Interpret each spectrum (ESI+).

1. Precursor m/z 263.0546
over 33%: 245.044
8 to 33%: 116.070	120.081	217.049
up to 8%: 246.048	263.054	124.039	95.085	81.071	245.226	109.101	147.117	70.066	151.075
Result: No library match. No confident formula. Mass differences fit H2O to 245.044, CH2O2 to 217.049. Fragments with one fitting formula: 124.039 C6H6NO2+, 116.070 C5H10NO2+. Elutes at 152 s.

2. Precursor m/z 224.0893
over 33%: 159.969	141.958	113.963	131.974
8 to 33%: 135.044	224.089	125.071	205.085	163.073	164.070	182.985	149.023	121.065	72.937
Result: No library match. No confident formula. Elutes at 149 s.

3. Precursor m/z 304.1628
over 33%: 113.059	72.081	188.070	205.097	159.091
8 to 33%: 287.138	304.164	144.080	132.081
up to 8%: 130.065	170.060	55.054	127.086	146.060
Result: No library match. Candidate ion formulas, none certain: C14H23N3NaO3+ (82% of fragment height). Fragments with one fitting formula: 132.081 C9H10N+, 113.059 C6H9O2+, 72.081 C4H10N+. Elutes at 153 s.

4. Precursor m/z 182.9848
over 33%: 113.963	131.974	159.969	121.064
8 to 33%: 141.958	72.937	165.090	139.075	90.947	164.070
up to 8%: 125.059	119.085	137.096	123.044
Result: Reads as inorganic or metal-containing ion. Estimated probability 0.80. Elutes at 151 s.

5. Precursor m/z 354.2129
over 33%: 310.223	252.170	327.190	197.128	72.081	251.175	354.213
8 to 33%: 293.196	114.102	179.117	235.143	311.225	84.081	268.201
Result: Main product ions: 310.223 C15H28N5O2+, 252.170 C13H22N3O2+, 197.128 C10H17N2O2+, 72.081 C4H10N+. Tentative composition C16H28N5O4+. Estimated probability 0.54. Elutes at 149 s.

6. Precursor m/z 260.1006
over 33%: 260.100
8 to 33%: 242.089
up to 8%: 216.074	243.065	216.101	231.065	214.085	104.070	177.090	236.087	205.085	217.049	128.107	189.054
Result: Tentative composition C11H15N3NaO3+. This ion alone may not settle the call. Estimated probability 0.71. Elutes at 152 s.

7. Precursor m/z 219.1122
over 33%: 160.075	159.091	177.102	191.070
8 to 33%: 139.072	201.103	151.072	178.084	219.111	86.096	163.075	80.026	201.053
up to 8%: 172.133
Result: Likely formula C12H14N2O2 ([M+H]+, ion C12H15N2O2+). Class: Indoles and derivatives. Estimated probability 0.82. Elutes at 152 s.

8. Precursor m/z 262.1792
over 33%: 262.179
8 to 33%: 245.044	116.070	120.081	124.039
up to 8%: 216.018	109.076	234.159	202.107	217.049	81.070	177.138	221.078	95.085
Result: Tentative composition C16H24NO2+. This scan alone may not settle the call. Elutes at 148 s.

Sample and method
Sample origin: Alternaria
Instrument: Q Exactive
Preparation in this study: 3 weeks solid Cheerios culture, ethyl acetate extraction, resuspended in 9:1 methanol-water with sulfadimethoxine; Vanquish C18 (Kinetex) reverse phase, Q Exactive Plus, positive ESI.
Time: 3 weeks
Extract: ethyl acetate
Method: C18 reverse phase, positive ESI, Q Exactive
Material: fungal culture extract
Project: Chemical and Genetic Fungal Diversity
Repository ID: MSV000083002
